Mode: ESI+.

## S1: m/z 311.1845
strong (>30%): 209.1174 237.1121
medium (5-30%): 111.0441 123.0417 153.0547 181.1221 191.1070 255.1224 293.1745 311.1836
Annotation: C17H27O5+; most likely C17H26O5 as [M+H]+. No structure assigned. Elutes at 660 s.
Peak assignments: 311.1836 C17H27O5+ precursor | 293.1745 C17H25O4+ (loss of H2O) | 255.1224 C13H19O5+ (loss of C4H8) | 237.1121 C13H17O4+ (loss of C4H10O) | 209.1174 C12H17O3+ (loss of C5H10O2) | 191.1070 C12H15O2+ (loss of C5H12O3) | 181.1221 C11H17O2+ (loss of C6H10O3) | 153.0547 C8H9O3+ (loss of C9H18O2) | 111.0441 C6H7O2+

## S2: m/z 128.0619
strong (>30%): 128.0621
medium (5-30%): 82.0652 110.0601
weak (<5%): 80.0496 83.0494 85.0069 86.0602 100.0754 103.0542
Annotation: No confident formula. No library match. Elutes at 666 s.

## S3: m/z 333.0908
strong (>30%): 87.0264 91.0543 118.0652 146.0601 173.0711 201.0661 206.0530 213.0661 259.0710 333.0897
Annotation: Ion formula probably C16H17N2O4S+. Elutes at 667 s.
Peak assignments: 333.0897 C16H17N2O4S+ precursor | 259.0710 C13H11N2O4+ (loss of C3H6S) | 213.0661 C12H9N2O2+ (loss of C4H8O2S) | 201.0661 C11H9N2O2+ (loss of C5H8O2S) | 173.0711 C10H9N2O+ (loss of C6H8O3S) | 146.0601 C9H8NO+ (loss of C7H9NO3S) | 118.0652 C8H8N+ | 91.0543 C7H7+ | 87.0264 C4H7S+

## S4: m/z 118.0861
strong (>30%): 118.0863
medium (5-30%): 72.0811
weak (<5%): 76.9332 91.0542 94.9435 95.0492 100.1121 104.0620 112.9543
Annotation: Ion formula C5H12NO2+; adduct and structure open. Elutes at 674 s.

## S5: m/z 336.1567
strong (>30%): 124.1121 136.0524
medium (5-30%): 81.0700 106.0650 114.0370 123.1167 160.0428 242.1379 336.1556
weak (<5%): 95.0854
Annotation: Ion formula probably C15H27ClNO5+. Elutes at 678 s.
Possible structures for C15H26ClNO5 [M+H]+ (probability): 0.15 CC1(C)CC(OC(=O)CCC(=O)O)CC(C)(C)N1OCCCl (in silico) | 0.85 something else
Peak assignments: 336.1556 C15H27ClNO5+ precursor | 242.1379 C12H20NO4+ (loss of C3H7ClO) | 136.0524 C5H11ClNO+ | 124.1121 C8H14N+ | 123.1167 C9H15+ | 106.0650 C7H8N+ | 95.0854 C7H11+ | 81.0700 C6H9+

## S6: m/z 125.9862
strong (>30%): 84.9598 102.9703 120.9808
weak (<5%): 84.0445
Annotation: Probably not a sample metabolite as such: calcium adduct ion, CaC3H4NO2+. Elutes at 680 s.

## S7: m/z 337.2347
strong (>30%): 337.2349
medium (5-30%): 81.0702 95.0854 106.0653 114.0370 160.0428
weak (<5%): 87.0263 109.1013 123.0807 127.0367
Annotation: Ion formula probably C18H34NaO4+. Elutes at 683 s.
Peak assignments: 337.2349 C18H34NaO4+ precursor | 127.0367 C4H8NaO3+ | 123.0807 C8H11O+ | 109.1013 C8H13+ | 95.0854 C7H11+ | 81.0702 C6H9+

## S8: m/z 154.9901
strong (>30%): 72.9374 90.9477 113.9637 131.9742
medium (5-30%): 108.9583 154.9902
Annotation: Likely inorganic or metal-containing ion. Elutes at 687 s.

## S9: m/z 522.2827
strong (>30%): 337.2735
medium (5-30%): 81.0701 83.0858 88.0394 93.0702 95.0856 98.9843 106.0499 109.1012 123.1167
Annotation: Likely the lipid LPS 18:2 (C24H44NO9P, [M+H]+). Elutes at 692 s.
Peak assignments: 337.2735 C21H37O3+ (loss of C3H8NO6P) | 123.1167 C9H15+ | 109.1012 C8H13+ | 106.0499 C3H8NO3+ | 98.9843 H4O4P+ | 95.0856 C7H11+ | 93.0702 C7H9+ | 88.0394 C3H6NO2+ | 83.0858 C6H11+ | 81.0701 C6H9+

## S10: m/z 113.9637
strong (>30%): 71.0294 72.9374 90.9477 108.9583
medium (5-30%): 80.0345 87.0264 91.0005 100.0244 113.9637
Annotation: Probably not a sample metabolite as such: iron adduct ion, FeC2H4NO+. Elutes at 694 s.

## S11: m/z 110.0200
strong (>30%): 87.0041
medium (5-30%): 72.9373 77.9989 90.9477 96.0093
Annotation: Probably not a sample metabolite as such: magnesium adduct ion, MgC2H4N3O+. This scan alone may not settle the call. Elutes at 696 s.

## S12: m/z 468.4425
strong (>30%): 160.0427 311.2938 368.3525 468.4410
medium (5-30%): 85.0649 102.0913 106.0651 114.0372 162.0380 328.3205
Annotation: Ion formula probably C29H58NO3+. This scan alone may not settle the call. Elutes at 700 s.
Possible structures for C29H57NO3 [M+H]+ (probability): 0.27 CCCCCCCCCCCCCCCCCC(=O)OCCN1C(C)(C)CC(O)CC1(C)C | 0.73 something else
Peak assignments: 468.4410 C29H58NO3+ precursor | 368.3525 C23H46NO2+ (loss of C6H12O) | 328.3205 C20H42NO2+ (loss of C9H16O) | 311.2938 C20H39O2+ (loss of C9H19NO) | 106.0651 C7H8N+ | 102.0913 C5H12NO+ | 85.0649 C5H9O+

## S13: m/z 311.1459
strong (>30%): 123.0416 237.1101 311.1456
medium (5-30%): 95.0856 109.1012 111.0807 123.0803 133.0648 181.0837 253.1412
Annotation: C14H24NaO6+; most likely C14H24O6 as [M+Na]+. No structure assigned. This scan alone may not settle the call. Elutes at 709 s.
Peak assignments: 311.1456 C14H24NaO6+ precursor | 253.1412 C12H22NaO4+ (loss of C2H2O2) | 237.1101 C11H18NaO4+ (loss of C3H6O2) | 181.0837 C8H14NaO3+ (loss of C6H10O3) | 133.0648 C9H9O+ (loss of C5H15NaO5) | 123.0803 C8H11O+ (loss of C6H13NaO5) | 123.0416 C5H8NaO2+ (loss of C9H16O4) | 111.0807 C7H11O+ | 109.1012 C8H13+ | 95.0856 C7H11+

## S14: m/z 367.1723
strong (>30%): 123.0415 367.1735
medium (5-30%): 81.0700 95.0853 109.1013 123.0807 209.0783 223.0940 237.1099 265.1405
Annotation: C17H28NaO7+; most likely C17H28O7 as [M+Na]+. No structure assigned. Elutes at 713 s.
Peak assignments: 367.1735 C17H28NaO7+ precursor | 265.1405 C13H22NaO4+ (loss of C4H6O3) | 237.1099 C11H18NaO4+ (loss of C6H10O3) | 223.0940 C10H16NaO4+ (loss of C7H12O3) | 209.0783 C9H14NaO4+ (loss of C8H14O3) | 123.0807 C8H11O+ | 123.0415 C5H8NaO2+ | 109.1013 C8H13+ | 95.0853 C7H11+ | 81.0700 C6H9+

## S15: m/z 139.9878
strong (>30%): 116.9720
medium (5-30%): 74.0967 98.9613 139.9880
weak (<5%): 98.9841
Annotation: Likely inorganic or metal-containing ion. Elutes at 714 s.

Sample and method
Organism or sample type: Ampelomyces
MS platform: Q Exactive
Preparation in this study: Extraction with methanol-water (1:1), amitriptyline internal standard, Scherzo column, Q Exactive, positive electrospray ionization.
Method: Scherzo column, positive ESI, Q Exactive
Extract: methanol-water (1:1)
Material: fungal Filtrate
Title: Tomato Endophyte Positive Mode
Tags: Tomato, Endophyte
MassIVE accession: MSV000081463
